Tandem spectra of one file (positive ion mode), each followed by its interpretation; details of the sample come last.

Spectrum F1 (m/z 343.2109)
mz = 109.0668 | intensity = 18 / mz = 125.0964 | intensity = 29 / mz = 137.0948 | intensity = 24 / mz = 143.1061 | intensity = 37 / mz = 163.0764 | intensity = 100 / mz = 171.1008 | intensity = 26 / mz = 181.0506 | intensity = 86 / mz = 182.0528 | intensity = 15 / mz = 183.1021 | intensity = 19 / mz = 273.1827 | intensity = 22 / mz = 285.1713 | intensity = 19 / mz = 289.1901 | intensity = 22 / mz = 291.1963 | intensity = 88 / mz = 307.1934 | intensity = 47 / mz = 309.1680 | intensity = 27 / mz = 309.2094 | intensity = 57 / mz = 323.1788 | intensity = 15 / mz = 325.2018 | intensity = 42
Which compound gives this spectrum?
Best ion formula, uncertain: C18H31O6+. A better scan would help confirm this. Elutes at 223 s.

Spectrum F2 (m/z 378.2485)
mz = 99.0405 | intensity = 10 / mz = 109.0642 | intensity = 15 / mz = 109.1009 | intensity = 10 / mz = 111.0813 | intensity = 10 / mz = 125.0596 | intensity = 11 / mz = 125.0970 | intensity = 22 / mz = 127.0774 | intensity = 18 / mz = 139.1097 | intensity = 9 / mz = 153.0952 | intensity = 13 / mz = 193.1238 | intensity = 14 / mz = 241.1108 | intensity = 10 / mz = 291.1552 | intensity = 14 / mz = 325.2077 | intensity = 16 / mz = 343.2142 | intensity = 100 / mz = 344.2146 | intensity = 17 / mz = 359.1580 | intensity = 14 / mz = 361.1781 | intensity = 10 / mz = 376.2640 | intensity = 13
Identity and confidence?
Small ions: 125.0970 C8H13O+, 111.0813 C7H11O+, 109.1009 C8H13+. Elutes at 224 s.

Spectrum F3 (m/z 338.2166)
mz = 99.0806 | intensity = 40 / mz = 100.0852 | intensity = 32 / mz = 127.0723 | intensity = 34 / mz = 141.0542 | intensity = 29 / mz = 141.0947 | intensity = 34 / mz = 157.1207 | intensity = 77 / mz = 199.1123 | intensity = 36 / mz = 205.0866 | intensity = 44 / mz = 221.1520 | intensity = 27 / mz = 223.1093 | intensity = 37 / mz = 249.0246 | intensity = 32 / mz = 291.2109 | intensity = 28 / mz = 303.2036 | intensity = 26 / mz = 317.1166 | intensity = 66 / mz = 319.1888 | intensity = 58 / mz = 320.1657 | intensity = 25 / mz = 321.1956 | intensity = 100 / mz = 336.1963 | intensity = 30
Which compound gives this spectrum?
Ion formula C15H32NO7+; adduct and structure open. A better scan would help confirm this. Elutes at 224 s.

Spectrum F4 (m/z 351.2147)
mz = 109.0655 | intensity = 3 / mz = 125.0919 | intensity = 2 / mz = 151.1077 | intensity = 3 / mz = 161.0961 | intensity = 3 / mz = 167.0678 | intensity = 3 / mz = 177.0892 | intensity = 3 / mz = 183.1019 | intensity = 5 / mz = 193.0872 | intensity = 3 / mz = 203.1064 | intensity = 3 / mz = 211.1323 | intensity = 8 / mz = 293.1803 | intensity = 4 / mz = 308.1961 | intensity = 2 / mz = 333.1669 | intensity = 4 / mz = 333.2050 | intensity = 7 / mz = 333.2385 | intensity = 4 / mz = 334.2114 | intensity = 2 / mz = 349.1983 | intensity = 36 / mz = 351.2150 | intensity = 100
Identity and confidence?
Best ion formula, uncertain: C20H31O5+. A better scan would help confirm this. Elutes at 224 s.

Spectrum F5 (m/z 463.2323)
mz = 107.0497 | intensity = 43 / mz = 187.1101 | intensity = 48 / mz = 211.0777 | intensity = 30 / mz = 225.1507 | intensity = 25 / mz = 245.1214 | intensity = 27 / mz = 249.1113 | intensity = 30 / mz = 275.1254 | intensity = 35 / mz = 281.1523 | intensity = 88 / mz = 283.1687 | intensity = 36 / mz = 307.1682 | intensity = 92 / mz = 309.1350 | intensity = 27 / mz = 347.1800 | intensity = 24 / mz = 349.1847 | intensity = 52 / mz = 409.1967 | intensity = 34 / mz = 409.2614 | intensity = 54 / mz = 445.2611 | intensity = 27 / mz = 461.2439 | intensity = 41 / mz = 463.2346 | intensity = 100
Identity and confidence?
Ion formula C25H35O8+; adduct and structure open. A better scan would help confirm this. Elutes at 229 s.

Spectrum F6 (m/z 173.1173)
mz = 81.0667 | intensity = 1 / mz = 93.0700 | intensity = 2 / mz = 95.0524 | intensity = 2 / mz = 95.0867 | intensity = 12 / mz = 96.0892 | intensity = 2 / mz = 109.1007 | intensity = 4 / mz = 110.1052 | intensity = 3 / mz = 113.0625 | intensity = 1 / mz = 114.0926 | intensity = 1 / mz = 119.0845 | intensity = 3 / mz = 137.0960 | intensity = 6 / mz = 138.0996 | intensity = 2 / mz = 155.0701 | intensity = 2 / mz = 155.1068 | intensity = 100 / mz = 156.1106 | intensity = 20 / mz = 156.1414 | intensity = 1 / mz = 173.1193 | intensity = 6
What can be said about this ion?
Likely formula C9H16O3 ([M+H]+, ion C9H17O3+). A better scan would help confirm this. Confidence 0.90. Elutes at 230 s.
Peak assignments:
- 155.1068: C9H15O2+ loss of H2O
- 137.0960: C9H13O+ loss of 2 H2O
- 109.1007: C8H13+ loss of CH2O2 + H2O
Candidates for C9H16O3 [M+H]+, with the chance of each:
- 0.20 Hexacyclonate, O=C(O)CC1(CO)CCCCC1
- 0.07 6-(2-hydroxybutyl)oxan-2-one, CCC(O)CC1CCCC(=O)O1
- 0.07 FA 9:1+1O, O=CCCCCCCCC(=O)O
- 0.06 8-oxo-nonanoic acid, CC(=O)CCCCCCC(=O)O
- 0.60 not listed

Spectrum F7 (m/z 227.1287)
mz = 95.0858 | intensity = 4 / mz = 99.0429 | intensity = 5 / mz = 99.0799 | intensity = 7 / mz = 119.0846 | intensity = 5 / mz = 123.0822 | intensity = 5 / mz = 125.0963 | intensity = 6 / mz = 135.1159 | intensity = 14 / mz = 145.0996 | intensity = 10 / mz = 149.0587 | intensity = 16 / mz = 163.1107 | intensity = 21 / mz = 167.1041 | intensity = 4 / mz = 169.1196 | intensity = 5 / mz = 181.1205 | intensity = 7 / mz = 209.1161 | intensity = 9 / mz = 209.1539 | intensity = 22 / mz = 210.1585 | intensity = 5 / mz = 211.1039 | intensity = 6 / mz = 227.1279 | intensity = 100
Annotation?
Best ion formula, uncertain: C12H19O4+. Confidence 0.82. Elutes at 230 s.
Peak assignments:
- 227.1279: C12H19O4+ precursor
- 209.1161: C12H17O3+ loss of H2O
- 163.1107: C11H15O+ loss of CH2O2 + H2O
- 149.0587: C9H9O2+ loss of C3H10O2
- 135.1159: C10H15+ loss of C2H4O4
- 125.0963: C8H13O+ loss of C4H6O3
- 119.0846: C9H11+ loss of C3H8O4
- 99.0799: C6H11O+ loss of C6H8O3
- 99.0429: C5H7O2+ loss of C7H12O2
- 95.0858: C7H11+ loss of C5H8O4

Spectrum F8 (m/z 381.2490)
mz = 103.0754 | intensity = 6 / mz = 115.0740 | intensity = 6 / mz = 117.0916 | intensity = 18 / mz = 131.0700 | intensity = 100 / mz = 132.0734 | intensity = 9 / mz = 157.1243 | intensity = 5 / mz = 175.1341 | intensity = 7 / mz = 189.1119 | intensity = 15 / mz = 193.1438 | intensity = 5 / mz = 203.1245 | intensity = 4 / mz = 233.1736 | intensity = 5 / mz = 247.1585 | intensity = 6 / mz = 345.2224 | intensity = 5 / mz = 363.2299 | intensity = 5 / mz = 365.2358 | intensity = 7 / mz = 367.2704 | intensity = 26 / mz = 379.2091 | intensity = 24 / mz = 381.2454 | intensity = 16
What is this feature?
Best ion formula, uncertain: C18H37O8+. Another ion of the same compound would help confirm this. Confidence 0.67. Elutes at 232 s.
Peak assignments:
- 381.2454: C18H37O8+ precursor
- 233.1736: C12H25O4+ loss of C6H12O4
- 193.1438: C9H21O4+ loss of C9H16O4
- 189.1119: C9H17O4+ loss of C9H20O4
- 131.0700: C6H11O3+
- 117.0916: C6H13O2+
- 115.0740: C6H11O2+
- 103.0754: C5H11O2+

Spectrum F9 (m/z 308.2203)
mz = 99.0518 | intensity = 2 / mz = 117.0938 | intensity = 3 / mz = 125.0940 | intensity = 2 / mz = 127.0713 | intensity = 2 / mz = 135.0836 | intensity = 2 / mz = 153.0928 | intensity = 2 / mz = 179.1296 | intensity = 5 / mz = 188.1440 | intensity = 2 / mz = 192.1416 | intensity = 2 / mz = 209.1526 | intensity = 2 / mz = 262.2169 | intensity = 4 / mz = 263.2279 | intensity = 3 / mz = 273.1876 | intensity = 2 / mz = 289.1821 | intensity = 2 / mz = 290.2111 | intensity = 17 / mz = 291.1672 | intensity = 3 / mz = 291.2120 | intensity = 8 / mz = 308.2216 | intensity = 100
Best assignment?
Best ion formula, uncertain: C18H30NO3+. Elutes at 232 s.

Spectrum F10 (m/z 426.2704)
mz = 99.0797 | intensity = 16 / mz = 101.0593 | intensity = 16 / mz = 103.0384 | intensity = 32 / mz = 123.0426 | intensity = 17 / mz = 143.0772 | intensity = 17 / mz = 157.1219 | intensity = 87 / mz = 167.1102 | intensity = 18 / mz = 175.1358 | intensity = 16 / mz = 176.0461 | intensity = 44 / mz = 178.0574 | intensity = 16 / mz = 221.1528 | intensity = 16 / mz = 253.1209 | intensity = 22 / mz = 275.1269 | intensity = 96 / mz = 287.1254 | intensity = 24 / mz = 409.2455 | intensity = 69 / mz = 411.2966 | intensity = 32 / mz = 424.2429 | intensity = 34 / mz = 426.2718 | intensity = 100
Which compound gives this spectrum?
Ion formula C19H40NO9+; adduct and structure open. A better scan would help confirm this. Elutes at 234 s.

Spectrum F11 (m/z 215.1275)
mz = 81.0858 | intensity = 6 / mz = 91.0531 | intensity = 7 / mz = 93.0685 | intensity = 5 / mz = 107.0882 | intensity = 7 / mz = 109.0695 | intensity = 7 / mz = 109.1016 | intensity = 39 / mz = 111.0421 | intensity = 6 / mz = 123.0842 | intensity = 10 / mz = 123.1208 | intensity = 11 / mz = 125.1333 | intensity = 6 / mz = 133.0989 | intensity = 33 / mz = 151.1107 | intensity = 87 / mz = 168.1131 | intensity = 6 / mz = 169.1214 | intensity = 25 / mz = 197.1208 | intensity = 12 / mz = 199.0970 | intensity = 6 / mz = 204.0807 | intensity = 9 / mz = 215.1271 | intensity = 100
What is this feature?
Likely formula C11H18O4 ([M+H]+, ion C11H19O4+). Confidence 0.81. Elutes at 235 s.
Peak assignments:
- 215.1271: C11H19O4+ precursor
- 199.0970: C10H15O4+ loss of CH4
- 169.1214: C10H17O2+ loss of CH2O2
- 151.1107: C10H15O+ loss of CH2O2 + H2O
- 125.1333: C9H17+ loss of C2H2O4
- 109.1016: C8H13+ loss of C3H6O4
- 93.0685: C7H9+ loss of C4H10O4
- 91.0531: C7H7+ loss of C4H12O4

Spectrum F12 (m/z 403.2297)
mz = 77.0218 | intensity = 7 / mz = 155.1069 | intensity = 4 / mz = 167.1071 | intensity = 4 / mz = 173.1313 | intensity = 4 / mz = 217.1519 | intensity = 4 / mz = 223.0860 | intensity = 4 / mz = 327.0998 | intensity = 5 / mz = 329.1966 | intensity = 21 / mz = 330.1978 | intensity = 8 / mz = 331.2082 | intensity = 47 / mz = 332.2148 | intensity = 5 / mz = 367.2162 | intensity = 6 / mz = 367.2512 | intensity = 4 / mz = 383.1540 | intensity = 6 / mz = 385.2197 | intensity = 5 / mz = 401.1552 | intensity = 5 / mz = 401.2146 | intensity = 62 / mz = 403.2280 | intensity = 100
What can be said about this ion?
Ion formula C18H36NaO8+; adduct and structure open. A better scan would help confirm this. Elutes at 236 s.

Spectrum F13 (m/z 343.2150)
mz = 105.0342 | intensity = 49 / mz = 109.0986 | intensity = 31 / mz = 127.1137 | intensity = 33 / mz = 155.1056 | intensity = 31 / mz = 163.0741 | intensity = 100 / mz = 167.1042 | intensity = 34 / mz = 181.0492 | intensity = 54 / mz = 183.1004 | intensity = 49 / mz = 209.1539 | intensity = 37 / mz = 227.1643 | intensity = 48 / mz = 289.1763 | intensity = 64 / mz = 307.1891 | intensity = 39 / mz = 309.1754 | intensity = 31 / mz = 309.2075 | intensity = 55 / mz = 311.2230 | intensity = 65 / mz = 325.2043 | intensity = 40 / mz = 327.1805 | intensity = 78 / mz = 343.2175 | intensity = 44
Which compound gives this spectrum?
Mass differences fit H2O to 325.2043. Elutes at 237 s.

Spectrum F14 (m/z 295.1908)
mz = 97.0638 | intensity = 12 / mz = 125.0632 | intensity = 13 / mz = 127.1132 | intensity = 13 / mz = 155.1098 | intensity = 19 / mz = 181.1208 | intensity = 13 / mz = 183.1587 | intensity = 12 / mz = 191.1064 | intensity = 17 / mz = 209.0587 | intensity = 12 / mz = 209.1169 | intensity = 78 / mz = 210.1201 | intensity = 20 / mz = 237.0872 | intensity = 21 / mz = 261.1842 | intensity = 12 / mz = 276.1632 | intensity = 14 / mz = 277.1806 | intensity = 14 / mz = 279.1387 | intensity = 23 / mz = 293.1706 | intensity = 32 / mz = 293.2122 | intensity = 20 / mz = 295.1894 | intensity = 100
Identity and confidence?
Best ion formula, uncertain: C17H27O4+. Elutes at 238 s.

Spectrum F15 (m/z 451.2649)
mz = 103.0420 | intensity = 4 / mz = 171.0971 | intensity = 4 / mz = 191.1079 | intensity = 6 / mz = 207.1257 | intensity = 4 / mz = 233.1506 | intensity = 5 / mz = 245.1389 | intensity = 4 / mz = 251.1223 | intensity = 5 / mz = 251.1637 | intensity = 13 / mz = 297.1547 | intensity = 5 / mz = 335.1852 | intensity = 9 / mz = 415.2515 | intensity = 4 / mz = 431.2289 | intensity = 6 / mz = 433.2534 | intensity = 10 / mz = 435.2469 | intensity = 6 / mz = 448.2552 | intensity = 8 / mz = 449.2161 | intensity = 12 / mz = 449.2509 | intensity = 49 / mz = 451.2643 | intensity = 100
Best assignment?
Mass differences fit H2O to 433.2534. Elutes at 238 s.

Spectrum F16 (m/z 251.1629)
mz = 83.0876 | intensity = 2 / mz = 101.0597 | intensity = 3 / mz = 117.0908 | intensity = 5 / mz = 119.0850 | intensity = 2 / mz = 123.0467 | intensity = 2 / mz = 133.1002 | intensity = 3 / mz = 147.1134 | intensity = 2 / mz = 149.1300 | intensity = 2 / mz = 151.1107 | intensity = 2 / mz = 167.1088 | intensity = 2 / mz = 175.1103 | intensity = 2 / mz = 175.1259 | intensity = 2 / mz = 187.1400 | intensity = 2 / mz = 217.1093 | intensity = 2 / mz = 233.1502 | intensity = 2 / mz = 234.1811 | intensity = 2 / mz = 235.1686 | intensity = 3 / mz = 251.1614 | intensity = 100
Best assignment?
Candidate ion formulas, none certain: C15H23O3+ (score 0.82, explains 45%). Under C15H23O3+: assigned ions: 175.1103 C12H15O+, 151.1107 C10H15O+, 133.1002 C10H13+, 119.0850 C9H11+, 117.0908 C6H13O2+, 101.0597 C5H9O2+. Elutes at 239 s.

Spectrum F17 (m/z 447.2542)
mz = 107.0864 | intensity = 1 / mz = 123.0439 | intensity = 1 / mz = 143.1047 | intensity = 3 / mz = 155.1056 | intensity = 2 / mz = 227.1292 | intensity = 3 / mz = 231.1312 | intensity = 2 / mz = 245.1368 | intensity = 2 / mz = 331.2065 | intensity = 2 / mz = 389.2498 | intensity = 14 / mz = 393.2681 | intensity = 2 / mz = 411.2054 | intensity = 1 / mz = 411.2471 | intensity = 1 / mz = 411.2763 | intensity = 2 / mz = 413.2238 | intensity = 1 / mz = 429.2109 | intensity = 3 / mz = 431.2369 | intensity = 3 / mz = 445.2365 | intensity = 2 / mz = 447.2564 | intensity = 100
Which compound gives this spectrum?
Best ion formula, uncertain: C20H40NaO9+. A better scan would help confirm this. Elutes at 239 s.

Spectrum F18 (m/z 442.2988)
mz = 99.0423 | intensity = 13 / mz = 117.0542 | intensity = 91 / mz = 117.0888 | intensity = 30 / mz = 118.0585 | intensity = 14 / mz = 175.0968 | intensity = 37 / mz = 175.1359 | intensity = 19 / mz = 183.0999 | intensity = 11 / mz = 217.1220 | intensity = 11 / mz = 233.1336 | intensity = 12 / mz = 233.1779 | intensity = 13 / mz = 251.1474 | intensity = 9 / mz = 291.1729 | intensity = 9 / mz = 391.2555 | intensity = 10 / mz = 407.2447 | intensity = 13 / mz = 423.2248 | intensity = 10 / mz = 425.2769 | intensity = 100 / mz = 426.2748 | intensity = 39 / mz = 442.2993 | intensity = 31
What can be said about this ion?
Likely formula C20H40O9 ([M+NH4]+, ion C20H44NO9+). A better scan would help confirm this. Confidence 0.86. Elutes at 240 s.
Peak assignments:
- 442.2993: C20H44NO9+ precursor
- 425.2769: C20H41O9+ loss of NH3
- 251.1474: C11H23O6+ loss of C9H21NO3
- 233.1779: C15H23NO+•
- 233.1336: C18H17+
- 217.1220: C14H17O2+
- 183.0999: C10H15O3+
- 175.1359: C12H17N+•
- 175.0968: C8H15O4+
- 117.0542: C5H9O3+
Candidates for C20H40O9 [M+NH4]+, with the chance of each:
- 0.13 CC(O)COC(C)COC(C)COC(C)COC(C)COC(C)COCC(=O)O (in silico)
- 0.04 CC(CO)OCC(C)OCC(C)OCC(C)OCC(C)OCC(C)OCC(=O)O (in silico)
- 0.83 not listed

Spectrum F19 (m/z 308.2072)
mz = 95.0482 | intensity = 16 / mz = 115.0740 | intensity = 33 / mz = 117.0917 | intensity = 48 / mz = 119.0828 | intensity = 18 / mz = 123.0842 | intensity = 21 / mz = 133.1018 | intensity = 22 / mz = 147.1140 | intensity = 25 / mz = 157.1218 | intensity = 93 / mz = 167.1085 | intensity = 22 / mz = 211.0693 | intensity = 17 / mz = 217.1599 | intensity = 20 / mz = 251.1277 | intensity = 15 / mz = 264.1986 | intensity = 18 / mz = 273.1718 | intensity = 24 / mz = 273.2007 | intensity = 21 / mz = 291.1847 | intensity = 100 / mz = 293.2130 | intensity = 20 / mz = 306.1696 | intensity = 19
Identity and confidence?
Ion formula C14H30NO6+; adduct and structure open. A better scan would help confirm this. Elutes at 241 s.

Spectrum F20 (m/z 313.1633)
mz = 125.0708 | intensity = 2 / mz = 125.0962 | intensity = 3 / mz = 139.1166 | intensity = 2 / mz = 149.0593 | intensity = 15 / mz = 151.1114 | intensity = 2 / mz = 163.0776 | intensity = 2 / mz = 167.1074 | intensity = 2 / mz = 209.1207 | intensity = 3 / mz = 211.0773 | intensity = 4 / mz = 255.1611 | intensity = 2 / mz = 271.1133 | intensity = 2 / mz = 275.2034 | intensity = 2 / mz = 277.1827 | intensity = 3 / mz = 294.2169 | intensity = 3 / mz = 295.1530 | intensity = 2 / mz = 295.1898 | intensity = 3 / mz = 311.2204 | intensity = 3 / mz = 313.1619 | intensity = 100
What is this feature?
Best ion formula, uncertain: C14H26NaO6+. Another ion of the same compound would help confirm this. Elutes at 242 s.

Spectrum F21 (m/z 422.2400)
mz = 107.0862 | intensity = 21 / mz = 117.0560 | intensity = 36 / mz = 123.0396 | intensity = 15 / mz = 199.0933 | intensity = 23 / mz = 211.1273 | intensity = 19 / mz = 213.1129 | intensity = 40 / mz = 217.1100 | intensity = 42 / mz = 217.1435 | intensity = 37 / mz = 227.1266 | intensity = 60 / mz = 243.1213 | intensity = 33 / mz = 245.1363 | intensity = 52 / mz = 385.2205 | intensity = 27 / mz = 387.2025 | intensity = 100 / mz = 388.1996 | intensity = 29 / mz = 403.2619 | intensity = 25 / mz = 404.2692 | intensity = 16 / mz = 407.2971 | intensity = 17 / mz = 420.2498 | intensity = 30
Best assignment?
Mass differences fit H2O + NH3 to 387.2025. Small ions: 107.0862 C8H11+. Elutes at 242 s.

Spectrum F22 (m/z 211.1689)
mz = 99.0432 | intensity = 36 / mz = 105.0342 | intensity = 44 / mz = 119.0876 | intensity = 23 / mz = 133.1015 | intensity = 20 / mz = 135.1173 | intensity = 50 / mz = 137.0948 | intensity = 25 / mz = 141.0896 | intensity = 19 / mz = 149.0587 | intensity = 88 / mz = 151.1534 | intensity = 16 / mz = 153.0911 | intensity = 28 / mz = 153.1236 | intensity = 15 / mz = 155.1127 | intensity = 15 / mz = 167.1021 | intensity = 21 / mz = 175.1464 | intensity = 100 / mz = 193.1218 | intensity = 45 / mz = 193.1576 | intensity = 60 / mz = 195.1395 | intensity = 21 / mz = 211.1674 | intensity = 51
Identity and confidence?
Ion formula C13H23O2+; adduct and structure open. Elutes at 243 s.

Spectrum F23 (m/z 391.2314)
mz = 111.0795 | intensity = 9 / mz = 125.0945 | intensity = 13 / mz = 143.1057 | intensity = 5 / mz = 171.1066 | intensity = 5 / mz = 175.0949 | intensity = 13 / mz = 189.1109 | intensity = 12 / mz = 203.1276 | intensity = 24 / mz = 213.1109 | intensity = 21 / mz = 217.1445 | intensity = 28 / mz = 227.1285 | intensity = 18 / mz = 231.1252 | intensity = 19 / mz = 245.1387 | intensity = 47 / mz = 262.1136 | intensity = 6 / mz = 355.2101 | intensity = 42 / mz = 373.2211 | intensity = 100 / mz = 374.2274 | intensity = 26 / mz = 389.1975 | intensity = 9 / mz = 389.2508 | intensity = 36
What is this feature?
Best ion formula, uncertain: C19H35O8+. Elutes at 244 s.
Peak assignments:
- 373.2211: C19H33O7+ loss of H2O
- 355.2101: C19H31O6+ loss of 2 H2O
- 245.1387: C12H21O5+ loss of C7H14O3
- 227.1285: C12H19O4+ loss of C7H16O4
- 217.1445: C11H21O4+ loss of C8H14O4
- 213.1109: C11H17O4+ loss of C8H18O4
- 203.1276: C10H19O4+ loss of C9H16O4
- 189.1109: C9H17O4+
- 175.0949: C8H15O4+
- 143.1057: C8H15O2+
- 111.0795: C7H11O+

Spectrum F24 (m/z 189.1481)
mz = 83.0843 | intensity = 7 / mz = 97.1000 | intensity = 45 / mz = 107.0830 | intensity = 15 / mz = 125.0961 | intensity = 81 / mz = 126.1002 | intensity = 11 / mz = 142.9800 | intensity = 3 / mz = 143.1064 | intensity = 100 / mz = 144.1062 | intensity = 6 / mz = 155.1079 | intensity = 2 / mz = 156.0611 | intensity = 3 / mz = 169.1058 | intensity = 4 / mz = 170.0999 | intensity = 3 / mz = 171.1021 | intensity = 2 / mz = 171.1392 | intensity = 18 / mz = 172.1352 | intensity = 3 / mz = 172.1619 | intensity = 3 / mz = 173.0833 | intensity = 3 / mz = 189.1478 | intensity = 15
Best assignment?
Likely formula C10H20O3 ([M+H]+, ion C10H21O3+). A better scan would help confirm this. Confidence 0.87. Elutes at 245 s.
Peak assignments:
- 189.1478: C10H21O3+ precursor
- 143.1064: C8H15O2+ loss of C2H6O
- 125.0961: C8H13O+ loss of C2H8O2
- 97.1000: C7H13+ loss of C3H8O3
- 83.0843: C6H11+ loss of C4H10O3
Candidates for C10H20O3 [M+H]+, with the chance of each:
- 0.20 r-ethyl-3-hydroxyoctanoate, CCCCCC(O)CC(=O)OCC
- 0.07 ethyl 8-hydroxyoctanoate, CCOC(=O)CCCCCCCO
- 0.03 ethyl 5-hydroxyoctanoate, CCCC(O)CCCC(=O)OCC
- 0.70 not listed

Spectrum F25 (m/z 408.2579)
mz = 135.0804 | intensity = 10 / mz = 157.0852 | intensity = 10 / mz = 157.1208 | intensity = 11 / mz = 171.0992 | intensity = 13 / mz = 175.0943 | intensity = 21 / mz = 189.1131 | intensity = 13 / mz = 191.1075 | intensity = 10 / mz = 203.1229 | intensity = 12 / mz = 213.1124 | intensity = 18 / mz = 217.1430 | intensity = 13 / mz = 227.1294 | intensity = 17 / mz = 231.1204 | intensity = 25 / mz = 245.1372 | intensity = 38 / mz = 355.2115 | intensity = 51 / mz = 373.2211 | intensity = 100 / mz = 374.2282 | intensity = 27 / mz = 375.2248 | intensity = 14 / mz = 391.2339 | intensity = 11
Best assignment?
Best ion formula, uncertain: C20H34N5O4+. A better scan would help confirm this. Confidence 0.74. Elutes at 246 s.
Peak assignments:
- 391.2339: C20H31N4O4+ loss of NH3
- 374.2282: C20H30N4O3+•
- 373.2211: C20H29N4O3+ loss of H2O + NH3
- 355.2115: C20H27N4O2+ loss of 2 H2O + NH3
- 227.1294: C15H17NO+•
- 191.1075: C12H15O2+
- 157.0852: C8H13O3+
- 135.0804: C9H11O+

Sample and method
Source given for the study: Homo sapiens
MS platform: maXis
Preparation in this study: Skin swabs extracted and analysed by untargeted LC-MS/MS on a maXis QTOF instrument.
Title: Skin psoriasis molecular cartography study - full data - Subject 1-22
